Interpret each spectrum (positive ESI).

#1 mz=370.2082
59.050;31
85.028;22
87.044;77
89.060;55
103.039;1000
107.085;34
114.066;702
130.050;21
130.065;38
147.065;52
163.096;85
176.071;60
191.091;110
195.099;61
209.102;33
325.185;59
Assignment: Fragments with one fitting formula: 114.066 C4H8N3O+, 103.039 C4H7O3+, 89.060 C4H9O2+, 87.044 C4H7O2+. Ranked ion formulas (unconfirmed): C16H28N5O5+ 0.18. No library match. Elutes at 159 s.

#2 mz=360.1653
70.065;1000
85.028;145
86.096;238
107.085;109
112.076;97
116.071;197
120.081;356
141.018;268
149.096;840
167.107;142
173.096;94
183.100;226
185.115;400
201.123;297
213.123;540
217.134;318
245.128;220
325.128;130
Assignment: Ion formula probably C16H26NO8+. Elutes at 159 s.
Fragment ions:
- 85.028 C4H5O2+
- 107.085 C8H11+
- 141.018 C6H5O4+
- 149.096 C10H13O+
- 167.107 C10H15O2+
- 173.096 C12H13O+
- 325.128 C16H21O7+ loss of H2O + NH3

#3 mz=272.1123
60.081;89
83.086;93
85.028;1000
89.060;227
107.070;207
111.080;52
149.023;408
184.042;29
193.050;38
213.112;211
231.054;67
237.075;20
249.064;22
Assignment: Ion formula probably C12H18NO6+. Elutes at 160 s.
Fragment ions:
- 60.081 C3H10N+
- 83.086 C6H11+
- 85.028 C4H5O2+
- 89.060 C4H9O2+
- 107.070 C4H11O3+
- 111.080 C7H11O+
- 149.023 C8H5O3+
- 213.112 C11H17O4+ loss of CHNO2

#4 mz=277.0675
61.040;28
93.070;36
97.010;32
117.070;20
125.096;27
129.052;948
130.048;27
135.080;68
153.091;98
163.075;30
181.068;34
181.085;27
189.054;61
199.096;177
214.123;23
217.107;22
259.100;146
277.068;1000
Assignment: Ion formula probably C12H14NaO6+. This ion alone may not settle the call. Elutes at 161 s.
Fragment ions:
- 129.052 C4H10NaO3+
- 135.080 C9H11O+
- 153.091 C9H13O2+
- 189.054 C11H9O3+ loss of CH5NaO3
- 277.068 precursor

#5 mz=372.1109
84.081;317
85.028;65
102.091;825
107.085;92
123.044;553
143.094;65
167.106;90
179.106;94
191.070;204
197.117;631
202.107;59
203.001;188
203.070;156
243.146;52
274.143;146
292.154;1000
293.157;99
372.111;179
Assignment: C16H22NO7S+; most likely C16H21NO7S as [M+H]+. No structure assigned. Elutes at 162 s.
Fragment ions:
- 84.081 C5H10N+
- 85.028 C4H5O2+
- 102.091 C5H12NO+
- 107.085 C8H11+
- 123.044 C7H7O2+
- 167.106 C10H15O2+
- 179.106 C11H15O2+
- 191.070 C11H11O3+
- 197.117 C11H17O3+
- 202.107 C9H16NO4+
- 203.001 C7H7O5S+
- 203.070 C12H11O3+
- 274.143 C16H20NO3+ loss of H2O4S
- 292.154 C16H22NO4+ loss of SO3
- 372.111 precursor
Possible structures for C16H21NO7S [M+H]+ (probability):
- O=C(CCC=Cc1ccc(O)c(OS(=O)(=O)O)c1)N1CCC(O)CC1, p=40%
- none of these, p=60%

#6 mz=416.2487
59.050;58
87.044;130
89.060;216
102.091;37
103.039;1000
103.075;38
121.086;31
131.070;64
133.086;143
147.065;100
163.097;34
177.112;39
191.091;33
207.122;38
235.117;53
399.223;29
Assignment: Reads as magnesium adduct ion (MgC17H36N4O6+). Elutes at 163 s.

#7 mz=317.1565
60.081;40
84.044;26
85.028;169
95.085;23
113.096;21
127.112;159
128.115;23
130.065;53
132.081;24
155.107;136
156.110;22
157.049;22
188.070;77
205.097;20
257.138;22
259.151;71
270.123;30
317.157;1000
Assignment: Fragments with one fitting formula: 155.107 C9H15O2+, 132.081 C9H10N+, 130.065 C9H8N+, 127.112 C8H15O+, 113.096 C7H13O+, 95.085 C7H11+, 85.028 C4H5O2+, 84.044 C4H6NO+, 60.081 C3H10N+. Commonly read as 130.065 (indole methylene), 85.028 (the acylcarnitine marker), 84.044 (glutamate or glutamine fragment), though other structures fit. No formula scored well. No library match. Elutes at 166 s.

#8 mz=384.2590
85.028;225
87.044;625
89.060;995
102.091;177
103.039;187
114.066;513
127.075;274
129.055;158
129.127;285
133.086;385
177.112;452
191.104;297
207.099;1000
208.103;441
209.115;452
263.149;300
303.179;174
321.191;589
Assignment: Fragments with one fitting formula: 133.086 C6H13O3+, 129.127 C8H17O+, 129.055 C6H9O3+, 127.075 C7H11O2+, 114.066 C4H8N3O+, 103.039 C4H7O3+, 102.091 C5H12NO+, 89.060 C4H9O2+, 87.044 C4H7O2+, 85.028 C4H5O2+. Commonly read as 133.086 (polyethylene glycol unit), 89.060 (polyethylene glycol unit), though other structures fit. No formula scored well. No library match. Elutes at 166 s.

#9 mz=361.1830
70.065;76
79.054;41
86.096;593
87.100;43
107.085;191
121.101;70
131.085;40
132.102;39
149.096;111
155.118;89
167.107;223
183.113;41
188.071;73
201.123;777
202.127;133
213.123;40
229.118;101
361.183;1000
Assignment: Fragments with one fitting formula: 155.118 C8H15N2O+, 149.096 C10H13O+, 131.085 C10H11+, 121.101 C9H13+, 107.085 C8H11+, 86.096 C5H12N+, 79.054 C6H7+, 70.065 C4H8N+. Commonly read as 86.096 (leucine or isoleucine immonium), though other structures fit. Ranked ion formulas (unconfirmed): C13H25N6O6+ 0.12. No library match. Elutes at 166 s.

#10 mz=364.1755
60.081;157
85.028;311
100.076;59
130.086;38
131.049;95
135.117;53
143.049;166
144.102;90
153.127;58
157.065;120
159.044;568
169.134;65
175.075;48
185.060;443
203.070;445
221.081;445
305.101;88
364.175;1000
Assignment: Ion formula probably C19H26NO6+. Elutes at 167 s.
Fragment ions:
- 60.081 C3H10N+
- 85.028 C4H5O2+
- 100.076 C5H10NO+
- 130.086 C6H12NO2+
- 131.049 C9H7O+
- 135.117 C10H15+
- 143.049 C10H7O+
- 144.102 C7H14NO2+
- 153.127 C10H17O+
- 157.065 C11H9O+
- 159.044 C10H7O2+
- 175.075 C11H11O2+
- 185.060 C12H9O2+
- 203.070 C12H11O3+
- 221.081 C12H13O4+
- 305.101 C16H17O6+ loss of C3H9N
- 364.175 precursor
Possible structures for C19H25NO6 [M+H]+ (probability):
- C[N+](C)(C)CC(CC(=O)[O-])OC(=O)CCCC1OC(=O)c2ccccc21 (in silico), p=17%
- none of these, p=83%

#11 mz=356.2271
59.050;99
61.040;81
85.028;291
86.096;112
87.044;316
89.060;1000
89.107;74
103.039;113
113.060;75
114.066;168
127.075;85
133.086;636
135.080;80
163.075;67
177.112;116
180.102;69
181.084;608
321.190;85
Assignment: Fragments with one fitting formula: 135.080 C9H11O+, 133.086 C6H13O3+, 127.075 C7H11O2+, 114.066 C4H8N3O+, 113.060 C6H9O2+, 103.039 C4H7O3+, 89.107 C4H13N2+, 89.060 C4H9O2+, 87.044 C4H7O2+, 86.096 C5H12N+, 85.028 C4H5O2+, 59.050 C3H7O+. Commonly read as 133.086 (polyethylene glycol unit), 89.060 (polyethylene glycol unit), though other structures fit. No formula scored well. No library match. Elutes at 167 s.

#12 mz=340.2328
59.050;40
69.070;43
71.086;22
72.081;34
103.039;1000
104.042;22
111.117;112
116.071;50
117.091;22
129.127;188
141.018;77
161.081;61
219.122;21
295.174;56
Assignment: Ion formula probably C15H34NO7+. This ion alone may not settle the call. Elutes at 168 s.
Fragment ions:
- 69.070 C5H9+
- 103.039 C4H7O3+
- 111.117 C8H15+
- 116.071 C5H10NO2+
- 129.127 C8H17O+
- 141.018 C6H5O4+
- 161.081 C7H13O4+
- 295.174 C13H27O7+ loss of C2H7N

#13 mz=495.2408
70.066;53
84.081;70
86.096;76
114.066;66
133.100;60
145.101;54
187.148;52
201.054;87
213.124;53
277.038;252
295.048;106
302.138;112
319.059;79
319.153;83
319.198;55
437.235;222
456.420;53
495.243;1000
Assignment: Fragments with one fitting formula: 145.101 C11H13+, 133.100 C10H13+, 86.096 C5H12N+, 84.081 C5H10N+, 70.066 C4H8N+. Commonly read as 86.096 (leucine or isoleucine immonium), 84.081 (lysine or pipecolate immonium), 70.066 (proline immonium), though other structures fit. No formula scored well. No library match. Elutes at 168 s.

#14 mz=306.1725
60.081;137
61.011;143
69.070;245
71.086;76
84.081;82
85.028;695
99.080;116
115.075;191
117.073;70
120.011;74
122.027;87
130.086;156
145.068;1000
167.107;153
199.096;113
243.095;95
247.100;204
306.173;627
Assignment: C14H28NO4S+; most likely C14H27NO4S as [M+H]+. No structure assigned. Elutes at 169 s.
Fragment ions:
- 60.081 C3H10N+
- 61.011 C2H5S+
- 69.070 C5H9+
- 71.086 C5H11+
- 84.081 C5H10N+
- 85.028 C4H5O2+
- 99.080 C6H11O+
- 115.075 C6H11O2+
- 117.073 C6H13S+
- 120.011 C3H6NO2S+
- 122.027 C3H8NO2S+
- 130.086 C6H12NO2+
- 145.068 C7H13OS+
- 167.107 C10H15O2+
- 199.096 C10H15O4+
- 247.100 C11H19O4S+ loss of C3H9N
- 306.173 precursor
Possible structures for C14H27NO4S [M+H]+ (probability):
- CSCCCCCC(=O)OC(CC(=O)[O-])C[N+](C)(C)C (in silico), p=21%
- none of these, p=79%

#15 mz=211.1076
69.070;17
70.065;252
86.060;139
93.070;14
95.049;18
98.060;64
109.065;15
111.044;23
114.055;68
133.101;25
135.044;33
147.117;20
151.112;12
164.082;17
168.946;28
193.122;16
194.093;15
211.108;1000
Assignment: [M+H]+ of C10H14N2O3; a weak lead is Cyclic-Pro-hyp, O=C1C2CC(O)CN2C(=O)C2CCCN12 or something close to it. Likely class: Carboxylic acids and derivatives. Elutes at 169 s.
Fragment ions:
- 69.070 C5H9+
- 70.065 C4H8N+
- 86.060 C4H8NO+
- 93.070 C7H9+
- 95.049 C6H7O+
- 98.060 C5H8NO+
- 109.065 C7H9O+
- 111.044 C6H7O2+
- 114.055 C5H8NO2+ loss of C5H7NO
- 135.044 C8H7O2+ loss of C2H8N2O
- 211.108 precursor
Possible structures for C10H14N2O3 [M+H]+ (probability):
- Cyclic-Pro-hyp, O=C1C2CC(O)CN2C(=O)C2CCCN12, p=57%
- none of these, p=43%

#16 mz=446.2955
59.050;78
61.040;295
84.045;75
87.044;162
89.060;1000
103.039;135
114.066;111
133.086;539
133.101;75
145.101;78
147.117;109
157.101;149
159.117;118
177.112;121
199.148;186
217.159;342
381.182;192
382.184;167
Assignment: Ion formula probably C19H44NO10+. Elutes at 170 s.
Fragment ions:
- 59.050 C3H7O+
- 87.044 C4H7O2+
- 89.060 C4H9O2+
- 103.039 C4H7O3+
- 133.086 C6H13O3+
- 133.101 C10H13+
- 145.101 C11H13+
- 147.117 C11H15+
- 157.101 C12H13+
- 159.117 C12H15+
- 177.112 C8H17O4+
- 199.148 C15H19+
- 217.159 C15H21O+
Possible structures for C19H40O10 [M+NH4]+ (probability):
- nonaethylene glycol monomethyl ether, COCCOCCOCCOCCOCCOCCOCCOCCOCCO, p=13%
- OCCOCCOCCOCCCOCCOCCOCCOCCOCCO (in silico), p=8%
- OCCOCCOCCCOCCOCCOCCOCCOCCOCCO (in silico), p=3%
- none of these, p=76%

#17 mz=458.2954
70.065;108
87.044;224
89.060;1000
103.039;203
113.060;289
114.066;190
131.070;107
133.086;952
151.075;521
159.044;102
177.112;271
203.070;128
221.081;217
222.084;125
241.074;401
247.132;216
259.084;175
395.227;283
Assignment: Ion formula probably C20H44NO10+. Elutes at 170 s.
Fragment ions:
- 87.044 C4H7O2+
- 89.060 C4H9O2+
- 103.039 C4H7O3+
- 113.060 C6H9O2+
- 131.070 C6H11O3+
- 133.086 C6H13O3+
- 151.075 C9H11O2+
- 159.044 C10H7O2+
- 177.112 C8H17O4+
- 203.070 C12H11O3+
- 221.081 C12H13O4+
- 247.132 C15H19O3+
- 395.227 C18H35O9+ loss of C2H9NO

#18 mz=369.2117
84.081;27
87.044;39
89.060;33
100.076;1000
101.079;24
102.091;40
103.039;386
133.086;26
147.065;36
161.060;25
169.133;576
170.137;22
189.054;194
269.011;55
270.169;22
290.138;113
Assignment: Ion formula probably C16H33O9+. This ion alone may not settle the call. Some main peaks are unassigned, so the spectrum may be mixed. Elutes at 171 s.

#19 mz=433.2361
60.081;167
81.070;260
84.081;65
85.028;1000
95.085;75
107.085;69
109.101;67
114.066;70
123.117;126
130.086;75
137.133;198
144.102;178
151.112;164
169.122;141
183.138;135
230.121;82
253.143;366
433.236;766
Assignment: C20H37N2O6S+; most likely C20H36N2O6S as [M+H]+. No structure assigned. This scan alone may not settle the call. Elutes at 172 s.
Fragment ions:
- 60.081 C3H10N+
- 81.070 C6H9+
- 84.081 C5H10N+
- 85.028 C4H5O2+
- 95.085 C7H11+
- 107.085 C8H11+
- 109.101 C8H13+
- 123.117 C9H15+
- 130.086 C6H12NO2+
- 137.133 C10H17+
- 144.102 C7H14NO2+
- 151.112 C10H15O+
- 169.122 C10H17O2+
- 183.138 C11H19O2+
- 230.121 C11H20NO2S+
- 253.143 C14H21O4+
- 433.236 precursor
Possible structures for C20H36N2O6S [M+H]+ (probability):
- CCCCCC=CC(CC(=O)OC(CC(=O)[O-])C[N+](C)(C)C)SCC(N)C(=O)O (in silico), p=12%
- CCCCCC=CC(CC(=O)OC(CCC(=O)[O-])[N+](C)(C)C)SCC(N)C(=O)O (in silico), p=3%
- none of these, p=85%

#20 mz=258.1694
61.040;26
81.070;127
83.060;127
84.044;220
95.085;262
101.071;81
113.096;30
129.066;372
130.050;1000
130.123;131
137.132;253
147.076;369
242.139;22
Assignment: C13H24NO4+; most likely C13H23NO4 as [M+H]+. No structure assigned. Likely class: Carboxylic acids and derivatives. Elutes at 172 s.
Fragment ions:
- 81.070 C6H9+
- 84.044 C4H6NO+
- 95.085 C7H11+
- 130.050 C5H8NO3+
- 130.123 C7H16NO+
- 137.132 C10H17+

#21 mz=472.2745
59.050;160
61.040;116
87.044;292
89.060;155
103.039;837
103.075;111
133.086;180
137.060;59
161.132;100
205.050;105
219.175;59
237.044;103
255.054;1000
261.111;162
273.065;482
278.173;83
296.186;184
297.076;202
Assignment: Ion formula probably C20H42NO11+. Elutes at 173 s.

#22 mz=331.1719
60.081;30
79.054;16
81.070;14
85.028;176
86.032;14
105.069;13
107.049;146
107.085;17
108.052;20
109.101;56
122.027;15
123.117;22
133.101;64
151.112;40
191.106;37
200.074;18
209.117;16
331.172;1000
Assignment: Fragments with one fitting formula: 151.112 C10H15O+, 133.101 C10H13+, 123.117 C9H15+, 109.101 C8H13+, 107.085 C8H11+, 107.049 C7H7O+, 105.069 C8H9+, 85.028 C4H5O2+, 81.070 C6H9+, 79.054 C6H7+, 60.081 C3H10N+. Commonly read as 85.028 (the acylcarnitine marker), though other structures fit. No formula scored well. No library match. Elutes at 173 s.

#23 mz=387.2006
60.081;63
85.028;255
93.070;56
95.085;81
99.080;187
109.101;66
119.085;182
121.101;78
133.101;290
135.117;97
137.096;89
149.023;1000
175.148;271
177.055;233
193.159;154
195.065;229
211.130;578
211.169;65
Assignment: Fragments with one fitting formula: 137.096 C9H13O+, 135.117 C10H15+, 133.101 C10H13+, 121.101 C9H13+, 119.085 C9H11+, 109.101 C8H13+, 99.080 C6H11O+, 95.085 C7H11+, 93.070 C7H9+, 85.028 C4H5O2+, 60.081 C3H10N+. Commonly read as 85.028 (the acylcarnitine marker), though other structures fit. No formula scored well. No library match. Elutes at 176 s.

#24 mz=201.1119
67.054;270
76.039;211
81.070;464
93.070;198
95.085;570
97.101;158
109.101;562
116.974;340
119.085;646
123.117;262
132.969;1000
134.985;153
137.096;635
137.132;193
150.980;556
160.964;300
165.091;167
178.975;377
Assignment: C10H17O4+; most likely C10H16O4 as [M+H]+. No structure assigned. Elutes at 177 s.
Fragment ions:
- 67.054 C5H7+
- 81.070 C6H9+
- 93.070 C7H9+
- 95.085 C7H11+
- 97.101 C7H13+
- 109.101 C8H13+ loss of C2H4O4
- 119.085 C9H11+ loss of CH6O4
- 123.117 C9H15+ loss of CH2O4
- 137.096 C9H13O+ loss of CH2O2 + H2O
- 165.091 C10H13O2+ loss of 2 H2O

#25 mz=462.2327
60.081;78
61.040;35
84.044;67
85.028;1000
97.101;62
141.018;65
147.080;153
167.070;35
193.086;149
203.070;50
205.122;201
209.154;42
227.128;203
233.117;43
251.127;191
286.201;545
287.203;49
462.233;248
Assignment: C21H36NO10+; most likely C21H35NO10 as [M+H]+. No structure assigned. Elutes at 177 s.
Fragment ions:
- 60.081 C3H10N+
- 84.044 C4H6NO+
- 85.028 C4H5O2+
- 97.101 C7H13+
- 141.018 C6H5O4+
- 147.080 C10H11O+
- 193.086 C11H13O3+
- 203.070 C12H11O3+
- 205.122 C13H17O2+
- 209.154 C13H21O2+
- 227.128 C12H19O4+
- 233.117 C14H17O3+
- 251.127 C14H19O4+
- 286.201 C15H28NO4+
- 462.233 precursor

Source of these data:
Sample origin: Homo sapiens
Instrument: Q Exactive
Study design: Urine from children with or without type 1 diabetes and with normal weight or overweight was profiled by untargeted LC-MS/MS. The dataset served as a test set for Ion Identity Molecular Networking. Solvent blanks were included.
Clinical group: no diabetes, overweight
Material: urine
Method: C18 RP-UHPLC, positive mode, Q Exactive
Study: IIN - Seed Urine Data
